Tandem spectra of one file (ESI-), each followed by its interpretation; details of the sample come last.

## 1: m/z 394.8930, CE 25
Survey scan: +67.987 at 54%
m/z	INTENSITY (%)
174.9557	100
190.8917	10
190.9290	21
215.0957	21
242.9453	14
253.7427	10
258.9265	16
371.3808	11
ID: Reads as inorganic or metal-containing ion. Estimated probability 0.80. Observed at 911 s.

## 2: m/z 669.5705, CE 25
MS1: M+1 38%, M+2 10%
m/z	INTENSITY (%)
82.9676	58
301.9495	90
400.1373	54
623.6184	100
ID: Reads as inorganic or metal-containing ion. Estimated probability 0.65. Observed at 888 s.

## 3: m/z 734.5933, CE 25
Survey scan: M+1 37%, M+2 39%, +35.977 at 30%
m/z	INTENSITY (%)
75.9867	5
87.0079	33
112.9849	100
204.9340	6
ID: Composition C42H81NNaO7-; not identified further. This ion alone may not settle the call. Observed at 845 s.

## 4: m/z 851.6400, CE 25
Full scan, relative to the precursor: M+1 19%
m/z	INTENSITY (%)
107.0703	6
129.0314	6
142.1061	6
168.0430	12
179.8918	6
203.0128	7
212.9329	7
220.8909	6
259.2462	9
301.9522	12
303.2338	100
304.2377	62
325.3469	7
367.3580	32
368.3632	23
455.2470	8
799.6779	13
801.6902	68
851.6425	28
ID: Composition C49H89NO8P-; not identified further. The selected precursor is its M+1 isotope peak. Observed at 856 s.

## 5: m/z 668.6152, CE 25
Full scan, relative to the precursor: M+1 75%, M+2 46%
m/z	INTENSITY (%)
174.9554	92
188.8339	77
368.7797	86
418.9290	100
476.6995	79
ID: Reads as inorganic or metal-containing ion. Estimated probability 0.65. Observed at 901 s.

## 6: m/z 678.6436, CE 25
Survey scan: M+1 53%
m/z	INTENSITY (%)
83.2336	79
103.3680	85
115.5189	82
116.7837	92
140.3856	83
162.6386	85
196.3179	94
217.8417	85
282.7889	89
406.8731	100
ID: Best ion formula, uncertain: C43H84NO4-. A better scan would help confirm this. Much of the strong signal is not assigned to this ion. Observed at 894 s.

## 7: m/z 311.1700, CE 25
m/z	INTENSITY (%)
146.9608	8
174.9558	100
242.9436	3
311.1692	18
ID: Best ion formula, uncertain: C17H27O3S-. This spectrum alone may not be enough to confirm it. Much of the strong signal is not assigned to this ion. The spectrum may be mixed. Observed at 866 s.

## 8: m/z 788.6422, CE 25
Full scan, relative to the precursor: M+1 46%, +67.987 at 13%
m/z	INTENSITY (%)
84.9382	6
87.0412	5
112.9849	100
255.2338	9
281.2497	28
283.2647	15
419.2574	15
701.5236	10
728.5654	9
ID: Likely the lipid Cer 44:2;O2 (C44H85NO3, [M+CF3COO]-). This ion alone may not settle the call. Estimated probability 0.87. Observed at 901 s.
Peaks: m/z 112.9849 C2F3O2-; m/z 255.2338 C16H31O2-; m/z 281.2497 C18H33O2-; m/z 283.2647 C18H35O2-

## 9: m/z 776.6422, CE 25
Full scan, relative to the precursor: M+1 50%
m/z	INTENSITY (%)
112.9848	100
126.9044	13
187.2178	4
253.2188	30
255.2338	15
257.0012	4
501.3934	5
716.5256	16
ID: Best ion formula, uncertain: C45H85F3NO5-. This ion alone may not settle the call. Observed at 924 s.

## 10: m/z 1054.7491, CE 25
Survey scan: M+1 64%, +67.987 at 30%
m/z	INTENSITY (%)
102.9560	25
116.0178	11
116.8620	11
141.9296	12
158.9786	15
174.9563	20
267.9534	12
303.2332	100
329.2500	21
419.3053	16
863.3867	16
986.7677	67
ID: Best ion formula, uncertain: C60H106NNaO10P-. This ion alone may not settle the call. Estimated probability 0.67. Observed at 866 s.
Peaks: m/z 102.9560 HNaO3P-; m/z 303.2332 C20H31O2-; m/z 329.2500 C22H33O2-; m/z 419.3053 C25H41NO4-•

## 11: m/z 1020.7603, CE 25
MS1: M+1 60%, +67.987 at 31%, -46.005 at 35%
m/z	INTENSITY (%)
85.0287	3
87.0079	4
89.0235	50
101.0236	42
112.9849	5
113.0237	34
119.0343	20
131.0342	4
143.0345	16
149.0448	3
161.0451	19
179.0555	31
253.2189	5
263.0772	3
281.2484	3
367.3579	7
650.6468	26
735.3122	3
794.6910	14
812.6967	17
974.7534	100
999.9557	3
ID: Composition C55H106NO15-; not identified further. Observed at 845 s.

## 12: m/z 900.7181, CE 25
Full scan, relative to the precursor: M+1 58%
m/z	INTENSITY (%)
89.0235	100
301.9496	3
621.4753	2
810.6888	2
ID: Best ion formula, uncertain: C51H98NO11-. This ion alone may not settle the call. Observed at 848 s.

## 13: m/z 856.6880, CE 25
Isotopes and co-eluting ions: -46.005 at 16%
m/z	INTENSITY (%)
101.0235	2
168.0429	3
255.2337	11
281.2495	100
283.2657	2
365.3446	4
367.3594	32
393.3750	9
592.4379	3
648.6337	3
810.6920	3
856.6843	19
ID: Best ion formula, uncertain: C49H94NO10-. A better scan would help confirm this. Estimated probability 0.62. Observed at 885 s.
Peaks: m/z 255.2337 C16H31O2-; m/z 281.2495 C18H33O2-; m/z 367.3594 C24H47O2-; m/z 393.3750 C26H49O2-; m/z 856.6843 precursor

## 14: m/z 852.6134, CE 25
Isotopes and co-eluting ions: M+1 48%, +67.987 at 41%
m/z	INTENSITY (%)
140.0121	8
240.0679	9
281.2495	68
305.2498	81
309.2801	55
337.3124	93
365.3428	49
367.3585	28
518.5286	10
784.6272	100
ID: Best ion formula, uncertain: C46H88NNaO9P-. This ion alone may not settle the call. Estimated probability 0.60. Observed at 874 s.
Peaks: m/z 240.0679 C14H10NO3-; m/z 281.2495 C18H33O2-; m/z 305.2498 C20H33O2-; m/z 309.2801 C20H37O2-; m/z 337.3124 C22H41O2-; m/z 365.3428 C24H45O2-; m/z 367.3585 C24H47O2-; m/z 518.5286 C33H69NNaO-

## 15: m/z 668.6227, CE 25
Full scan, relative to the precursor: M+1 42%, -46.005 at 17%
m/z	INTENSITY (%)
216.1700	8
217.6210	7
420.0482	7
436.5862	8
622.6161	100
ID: Composition C41H82NO5-; not identified further. Estimated probability 0.95. Observed at 885 s.
Peaks: m/z 622.6161 C40H80NO3- loss of CH2O2

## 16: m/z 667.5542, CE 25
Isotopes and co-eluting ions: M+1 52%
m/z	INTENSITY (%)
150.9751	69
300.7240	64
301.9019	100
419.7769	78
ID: Reads as inorganic or metal-containing ion. Estimated probability 0.65. Observed at 830 s.

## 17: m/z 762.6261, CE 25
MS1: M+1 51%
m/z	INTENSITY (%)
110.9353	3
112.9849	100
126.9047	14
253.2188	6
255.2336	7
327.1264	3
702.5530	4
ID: Likely the lipid Cer 42:1;O2 (C42H83NO3, [M+CF3COO]-). This ion alone may not settle the call. Estimated probability 0.85. Observed at 869 s.
Peaks: m/z 112.9849 C2F3O2-; m/z 253.2188 C16H29O2-; m/z 255.2336 C16H31O2-

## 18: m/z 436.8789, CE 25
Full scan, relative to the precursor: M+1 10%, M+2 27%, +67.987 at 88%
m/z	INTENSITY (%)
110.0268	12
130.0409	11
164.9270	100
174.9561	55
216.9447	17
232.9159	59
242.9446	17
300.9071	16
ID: Reads as inorganic or metal-containing ion. Estimated probability 0.80. Observed at 895 s.

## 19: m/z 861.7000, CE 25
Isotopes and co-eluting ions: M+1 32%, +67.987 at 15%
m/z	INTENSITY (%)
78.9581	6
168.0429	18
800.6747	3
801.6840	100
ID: Best ion formula, uncertain: C48H96N2O8P-. The selected precursor is its M+2 isotope peak. Observed at 849 s.

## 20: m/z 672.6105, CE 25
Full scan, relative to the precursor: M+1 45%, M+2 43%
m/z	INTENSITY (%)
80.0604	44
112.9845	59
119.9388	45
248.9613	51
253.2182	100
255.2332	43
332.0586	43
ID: Best ion formula, uncertain: C41H83ClNO3-. This ion alone may not settle the call. Much of the strong signal is not assigned to this ion. Observed at 898 s.

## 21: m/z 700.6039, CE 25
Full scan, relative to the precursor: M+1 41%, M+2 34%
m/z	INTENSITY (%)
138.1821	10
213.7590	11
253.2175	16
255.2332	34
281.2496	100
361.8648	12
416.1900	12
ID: Likely the lipid Cer 42:1;O3 (C42H83NO4, [M+Cl]-). This ion alone may not settle the call. Estimated probability 0.87. Observed at 885 s.
Peaks: m/z 253.2175 C16H29O2-; m/z 255.2332 C16H31O2-; m/z 281.2496 C18H33O2-

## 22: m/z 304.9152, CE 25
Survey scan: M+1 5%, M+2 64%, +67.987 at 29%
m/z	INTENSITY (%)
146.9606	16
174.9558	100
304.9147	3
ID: Tentative formulas, best first: C5H4Cl2N2O7P- (score 0.10, explains 87%). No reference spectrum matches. Observed at 899 s.

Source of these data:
Organism: Homo sapiens
MS platform: ABI Sciex 6600 TripleTOF
Preparation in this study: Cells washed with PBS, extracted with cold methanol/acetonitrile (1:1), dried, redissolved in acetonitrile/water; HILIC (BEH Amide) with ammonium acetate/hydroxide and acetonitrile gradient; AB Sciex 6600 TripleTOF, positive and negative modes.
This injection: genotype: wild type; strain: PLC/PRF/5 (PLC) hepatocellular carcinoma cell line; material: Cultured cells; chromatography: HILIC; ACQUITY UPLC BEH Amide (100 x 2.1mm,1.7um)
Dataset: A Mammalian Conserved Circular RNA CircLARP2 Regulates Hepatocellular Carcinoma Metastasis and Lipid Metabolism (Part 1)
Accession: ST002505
